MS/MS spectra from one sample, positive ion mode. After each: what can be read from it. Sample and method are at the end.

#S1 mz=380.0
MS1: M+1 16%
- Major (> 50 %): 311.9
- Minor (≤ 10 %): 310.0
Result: Likely inorganic or metal-containing ion. A better scan would help confirm this. Confidence 0.78. Retention 981 s. CE 35.

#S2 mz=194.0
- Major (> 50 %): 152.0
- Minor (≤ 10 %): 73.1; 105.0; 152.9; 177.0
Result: Likely inorganic or metal-containing ion. Confidence 0.65. Retention 985 s. CE 35.

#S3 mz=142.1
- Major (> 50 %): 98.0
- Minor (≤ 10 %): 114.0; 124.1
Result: Tentative composition C6H12N3O+. A better scan would help confirm this. Retention 988 s. CE 35.

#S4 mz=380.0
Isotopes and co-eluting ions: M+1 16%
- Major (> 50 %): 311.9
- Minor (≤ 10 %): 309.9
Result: Likely inorganic or metal-containing ion. A better scan would help confirm this. Confidence 0.78. Retention 987 s. CE 35.

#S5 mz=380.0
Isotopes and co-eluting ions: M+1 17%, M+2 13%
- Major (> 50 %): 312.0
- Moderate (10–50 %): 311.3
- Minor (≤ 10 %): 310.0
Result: Likely inorganic or metal-containing ion. A better scan would help confirm this. Confidence 0.78. Retention 983 s. CE 35.

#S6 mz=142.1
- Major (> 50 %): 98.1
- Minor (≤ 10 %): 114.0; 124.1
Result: Composition C6H12N3O+; not identified further. A better scan would help confirm this. Retention 977 s. CE 35.

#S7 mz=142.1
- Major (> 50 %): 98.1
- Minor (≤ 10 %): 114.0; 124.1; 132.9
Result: Tentative composition C6H12N3O+. Retention 978 s. CE 35.

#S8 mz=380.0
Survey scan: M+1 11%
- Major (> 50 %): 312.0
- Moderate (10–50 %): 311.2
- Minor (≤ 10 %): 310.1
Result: Likely inorganic or metal-containing ion. A better scan would help confirm this. Confidence 0.78. Retention 978 s. CE 35.

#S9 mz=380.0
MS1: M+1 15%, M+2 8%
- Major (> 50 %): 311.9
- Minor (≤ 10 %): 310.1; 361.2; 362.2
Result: Likely inorganic or metal-containing ion. A better scan would help confirm this. Confidence 0.78. Retention 992 s. CE 35.

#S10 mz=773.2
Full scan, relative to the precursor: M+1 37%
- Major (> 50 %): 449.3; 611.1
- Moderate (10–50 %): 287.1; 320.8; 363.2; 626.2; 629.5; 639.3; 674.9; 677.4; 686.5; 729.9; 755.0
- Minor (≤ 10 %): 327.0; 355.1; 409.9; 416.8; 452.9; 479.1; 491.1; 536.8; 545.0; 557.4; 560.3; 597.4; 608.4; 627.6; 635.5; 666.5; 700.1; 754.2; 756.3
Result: Tentative composition C33H41O21+. Confidence 0.55. Retention 982 s. CE 35.

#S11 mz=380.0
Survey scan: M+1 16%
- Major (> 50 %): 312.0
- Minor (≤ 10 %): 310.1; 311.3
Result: Likely inorganic or metal-containing ion. A better scan would help confirm this. Confidence 0.78. Retention 988 s. CE 35.

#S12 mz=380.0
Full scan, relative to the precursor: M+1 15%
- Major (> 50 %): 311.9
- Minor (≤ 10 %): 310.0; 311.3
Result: Likely inorganic or metal-containing ion. A better scan would help confirm this. Confidence 0.78. Retention 976 s. CE 35.

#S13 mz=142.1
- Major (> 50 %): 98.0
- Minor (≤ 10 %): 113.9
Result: Tentative composition C6H12N3O+. A better scan would help confirm this. Retention 982 s. CE 35.

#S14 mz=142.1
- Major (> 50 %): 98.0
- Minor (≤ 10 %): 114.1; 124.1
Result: Tentative composition C6H12N3O+. A better scan would help confirm this. Retention 975 s. CE 35.

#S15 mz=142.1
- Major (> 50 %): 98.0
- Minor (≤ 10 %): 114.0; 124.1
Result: Tentative composition C6H12N3O+. A better scan would help confirm this. Retention 987 s. CE 35.

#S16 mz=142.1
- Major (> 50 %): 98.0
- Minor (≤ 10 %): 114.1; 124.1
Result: Tentative composition C6H12N3O+. A better scan would help confirm this. Retention 990 s. CE 35.

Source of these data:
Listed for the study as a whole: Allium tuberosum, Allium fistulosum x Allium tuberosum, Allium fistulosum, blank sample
MS platform: LTQ-FT (Thermo Fisher Scientific)
Sample: tissue: leaf; cultivar: Kinumidori; organism: Allium tuberosum
Title: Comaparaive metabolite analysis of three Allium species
